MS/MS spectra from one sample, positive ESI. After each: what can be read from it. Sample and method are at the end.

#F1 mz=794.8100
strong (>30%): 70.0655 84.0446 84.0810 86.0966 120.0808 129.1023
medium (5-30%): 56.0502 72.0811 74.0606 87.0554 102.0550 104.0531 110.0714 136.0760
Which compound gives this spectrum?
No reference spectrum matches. No confident formula. Fragments with one fitting formula: 136.0760 C8H10NO+, 129.1023 C6H13N2O+, 120.0808 C8H10N+, 110.0714 C5H8N3+, 102.0550 C4H8NO2+, 87.0554 C3H7N2O+, 86.0966 C5H12N+, 84.0810 C5H10N+, 84.0446 C4H6NO+, 74.0606 C3H8NO+, 72.0811 C4H10N+, 70.0655 C4H8N+. Eluted at 374 s.

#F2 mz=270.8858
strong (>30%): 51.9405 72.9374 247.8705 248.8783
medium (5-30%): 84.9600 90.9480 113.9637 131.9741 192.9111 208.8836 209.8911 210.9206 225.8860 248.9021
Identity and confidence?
Reads as inorganic or metal-containing ion. Confidence 0.80. Eluted at 737 s.

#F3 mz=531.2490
strong (>30%): 146.9820 [C2H5NaO4P+] 531.2505 [C27H41NaO7P+ precursor]
medium (5-30%): 72.0248 76.0050 104.1069 105.0702 [C8H9+] 122.1071 407.2600
Annotation?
Tentative composition C27H41NaO7P+. This ion alone may not settle the call. Confidence 0.85. Eluted at 362 s.

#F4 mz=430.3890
strong (>30%): 311.2941 [C20H39O2+ (loss of C5H13NO2)]
medium (5-30%): 169.0262 183.8211 274.7263 430.3909 [C25H52NO4+ precursor]
weak (<5%): 71.0858 [C5H11+] 183.1896
Annotation?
Tentative composition C25H52NO4+. Confidence 0.85. Eluted at 415 s.

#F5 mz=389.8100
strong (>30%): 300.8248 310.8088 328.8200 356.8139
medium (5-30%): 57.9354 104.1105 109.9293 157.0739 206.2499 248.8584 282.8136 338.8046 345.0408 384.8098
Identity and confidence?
Reads as inorganic or metal-containing ion. Confidence 0.80. Eluted at 712 s.

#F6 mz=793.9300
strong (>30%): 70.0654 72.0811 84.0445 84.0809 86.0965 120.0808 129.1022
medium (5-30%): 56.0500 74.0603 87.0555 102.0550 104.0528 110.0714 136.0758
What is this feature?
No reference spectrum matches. No confident formula. Fragments with one fitting formula: 136.0758 C8H10NO+, 129.1022 C6H13N2O+, 120.0808 C8H10N+, 110.0714 C5H8N3+, 102.0550 C4H8NO2+, 87.0555 C3H7N2O+, 86.0965 C5H12N+, 84.0809 C5H10N+, 84.0445 C4H6NO+, 74.0603 C3H8NO+, 72.0811 C4H10N+, 70.0654 C4H8N+, 56.0500 C3H6N+. Eluted at 266 s.

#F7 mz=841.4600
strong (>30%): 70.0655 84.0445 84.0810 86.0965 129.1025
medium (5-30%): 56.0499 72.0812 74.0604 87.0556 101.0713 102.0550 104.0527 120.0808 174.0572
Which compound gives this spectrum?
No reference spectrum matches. No confident formula. Fragments with one fitting formula: 129.1025 C6H13N2O+, 120.0808 C8H10N+, 102.0550 C4H8NO2+, 101.0713 C4H9N2O+, 87.0556 C3H7N2O+, 86.0965 C5H12N+, 84.0810 C5H10N+, 84.0445 C4H6NO+, 74.0604 C3H8NO+, 72.0812 C4H10N+, 70.0655 C4H8N+, 56.0499 C3H6N+. Eluted at 381 s.

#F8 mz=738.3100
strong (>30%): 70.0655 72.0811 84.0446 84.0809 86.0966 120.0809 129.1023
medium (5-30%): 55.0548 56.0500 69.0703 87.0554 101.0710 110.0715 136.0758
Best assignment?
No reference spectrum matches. No confident formula. Fragments with one fitting formula: 136.0758 C8H10NO+, 129.1023 C6H13N2O+, 120.0809 C8H10N+, 110.0715 C5H8N3+, 101.0710 C4H9N2O+, 87.0554 C3H7N2O+, 86.0966 C5H12N+, 84.0809 C5H10N+, 84.0446 C4H6NO+, 72.0811 C4H10N+, 70.0655 C4H8N+, 69.0703 C5H9+, 56.0500 C3H6N+, 55.0548 C4H7+. Eluted at 278 s.

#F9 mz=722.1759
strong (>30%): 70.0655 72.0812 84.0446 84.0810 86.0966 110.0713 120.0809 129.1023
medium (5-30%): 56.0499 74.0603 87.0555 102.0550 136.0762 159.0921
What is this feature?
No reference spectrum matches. No confident formula. Fragments with one fitting formula: 159.0921 C10H11N2+, 136.0762 C8H10NO+, 129.1023 C6H13N2O+, 120.0809 C8H10N+, 110.0713 C5H8N3+, 102.0550 C4H8NO2+, 87.0555 C3H7N2O+, 86.0966 C5H12N+, 84.0810 C5H10N+, 84.0446 C4H6NO+, 74.0603 C3H8NO+, 72.0812 C4H10N+, 70.0655 C4H8N+, 56.0499 C3H6N+. Eluted at 286 s.

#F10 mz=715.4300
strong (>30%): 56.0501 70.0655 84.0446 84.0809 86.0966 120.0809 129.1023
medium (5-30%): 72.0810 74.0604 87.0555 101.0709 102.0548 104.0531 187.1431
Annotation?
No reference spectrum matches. No confident formula. Fragments with one fitting formula: 129.1023 C6H13N2O+, 120.0809 C8H10N+, 102.0548 C4H8NO2+, 101.0709 C4H9N2O+, 87.0555 C3H7N2O+, 86.0966 C5H12N+, 84.0809 C5H10N+, 84.0446 C4H6NO+, 74.0604 C3H8NO+, 72.0810 C4H10N+, 70.0655 C4H8N+, 56.0501 C3H6N+. Eluted at 721 s.

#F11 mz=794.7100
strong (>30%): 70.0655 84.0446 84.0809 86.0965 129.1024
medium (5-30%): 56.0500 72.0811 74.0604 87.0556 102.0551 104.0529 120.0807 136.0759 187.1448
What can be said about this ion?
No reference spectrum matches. No confident formula. Fragments with one fitting formula: 136.0759 C8H10NO+, 129.1024 C6H13N2O+, 120.0807 C8H10N+, 102.0551 C4H8NO2+, 87.0556 C3H7N2O+, 86.0965 C5H12N+, 84.0809 C5H10N+, 84.0446 C4H6NO+, 74.0604 C3H8NO+, 72.0811 C4H10N+, 70.0655 C4H8N+, 56.0500 C3H6N+. Eluted at 722 s.

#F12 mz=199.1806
strong (>30%): 74.0968 [C4H12N+ (loss of C7H11NO)] 100.0758 [C5H10NO+ (loss of C6H13N)]
medium (5-30%): 117.9594 199.1811 [C11H23N2O+ precursor]
weak (<5%): 72.0446 115.9643 135.9701
Annotation?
Likely formula C11H22N2O ([M+H]+, ion C11H23N2O+). Likely class: Organic carbonic acids and derivatives. Confidence 0.75. Eluted at 513 s.
Structure candidates for C11H22N2O [M+H]+, most likely first: 3-cyclohexyl-1,1-diethylurea, CCN(CC)C(=O)NC1CCCCC1: 0.49 | something else: 0.51

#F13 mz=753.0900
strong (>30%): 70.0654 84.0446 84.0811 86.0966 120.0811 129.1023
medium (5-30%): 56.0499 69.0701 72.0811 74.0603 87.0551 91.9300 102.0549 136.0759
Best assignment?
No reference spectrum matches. Formula candidates: C29H25N2O22+ (78% of fragment height). Fragments with one fitting formula: 136.0759 C8H10NO+, 129.1023 C6H13N2O+, 120.0811 C8H10N+, 102.0549 C4H8NO2+, 87.0551 C3H7N2O+, 86.0966 C5H12N+, 84.0811 C5H10N+, 84.0446 C4H6NO+, 74.0603 C3H8NO+, 72.0811 C4H10N+, 70.0654 C4H8N+, 69.0701 C5H9+, 56.0499 C3H6N+. Eluted at 349 s.

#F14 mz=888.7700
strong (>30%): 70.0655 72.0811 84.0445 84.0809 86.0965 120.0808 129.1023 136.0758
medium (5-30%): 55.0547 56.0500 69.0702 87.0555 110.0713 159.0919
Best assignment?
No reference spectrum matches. No confident formula. Fragments with one fitting formula: 159.0919 C10H11N2+, 136.0758 C8H10NO+, 129.1023 C6H13N2O+, 120.0808 C8H10N+, 110.0713 C5H8N3+, 87.0555 C3H7N2O+, 86.0965 C5H12N+, 84.0809 C5H10N+, 84.0445 C4H6NO+, 72.0811 C4H10N+, 70.0655 C4H8N+, 69.0702 C5H9+, 56.0500 C3H6N+, 55.0547 C4H7+. Eluted at 279 s.

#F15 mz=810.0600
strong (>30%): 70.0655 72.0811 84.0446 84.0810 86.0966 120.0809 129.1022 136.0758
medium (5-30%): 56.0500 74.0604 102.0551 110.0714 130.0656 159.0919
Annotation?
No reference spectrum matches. No confident formula. Fragments with one fitting formula: 159.0919 C10H11N2+, 136.0758 C8H10NO+, 130.0656 C9H8N+, 129.1022 C6H13N2O+, 120.0809 C8H10N+, 110.0714 C5H8N3+, 102.0551 C4H8NO2+, 86.0966 C5H12N+, 84.0810 C5H10N+, 84.0446 C4H6NO+, 74.0604 C3H8NO+, 72.0811 C4H10N+, 70.0655 C4H8N+, 56.0500 C3H6N+. Eluted at 279 s.

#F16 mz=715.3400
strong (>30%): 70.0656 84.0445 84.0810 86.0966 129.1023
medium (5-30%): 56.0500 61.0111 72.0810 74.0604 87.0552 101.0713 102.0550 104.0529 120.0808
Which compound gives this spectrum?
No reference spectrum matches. No confident formula. Fragments with one fitting formula: 129.1023 C6H13N2O+, 120.0808 C8H10N+, 102.0550 C4H8NO2+, 101.0713 C4H9N2O+, 87.0552 C3H7N2O+, 86.0966 C5H12N+, 84.0810 C5H10N+, 84.0445 C4H6NO+, 74.0604 C3H8NO+, 72.0810 C4H10N+, 70.0656 C4H8N+, 56.0500 C3H6N+. Eluted at 720 s.

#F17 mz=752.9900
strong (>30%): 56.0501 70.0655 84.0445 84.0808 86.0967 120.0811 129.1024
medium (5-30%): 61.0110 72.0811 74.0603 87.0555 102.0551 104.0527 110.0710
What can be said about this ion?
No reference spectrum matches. No confident formula. Fragments with one fitting formula: 129.1024 C6H13N2O+, 120.0811 C8H10N+, 110.0710 C5H8N3+, 102.0551 C4H8NO2+, 87.0555 C3H7N2O+, 86.0967 C5H12N+, 84.0808 C5H10N+, 84.0445 C4H6NO+, 74.0603 C3H8NO+, 72.0811 C4H10N+, 70.0655 C4H8N+, 56.0501 C3H6N+. Eluted at 345 s.

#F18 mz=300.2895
strong (>30%): 282.2790 [C18H36NO+ (loss of H2O)]
medium (5-30%): 56.0499 [C3H6N+] 67.0544 [C5H7+] 67.0819 86.0967 [C5H12N+] 93.0699 [C7H9+] 104.1071 [C5H14NO+ (loss of C13H24O)] 148.1717 176.9345 184.0734 252.2672
What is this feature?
A weak lead: SPB 18:1;O2, C18H37NO2, [M+H]+. Confidence 0.55. Eluted at 346 s.

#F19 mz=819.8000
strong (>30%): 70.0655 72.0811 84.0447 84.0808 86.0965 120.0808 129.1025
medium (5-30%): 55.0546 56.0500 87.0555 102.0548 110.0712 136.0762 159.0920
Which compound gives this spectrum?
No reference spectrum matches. No confident formula. Fragments with one fitting formula: 159.0920 C10H11N2+, 136.0762 C8H10NO+, 129.1025 C6H13N2O+, 120.0808 C8H10N+, 110.0712 C5H8N3+, 102.0548 C4H8NO2+, 87.0555 C3H7N2O+, 86.0965 C5H12N+, 84.0808 C5H10N+, 84.0447 C4H6NO+, 72.0811 C4H10N+, 70.0655 C4H8N+, 56.0500 C3H6N+, 55.0546 C4H7+. Eluted at 286 s.

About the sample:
Organism: Mus musculus
Instrument: Q Exactive
Material: liver
Extract: methanol-water (1:1)
Method: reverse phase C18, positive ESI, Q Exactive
Project: ABX 3D Mouse Plates 1-16
Keywords: 3DMouse
Accession: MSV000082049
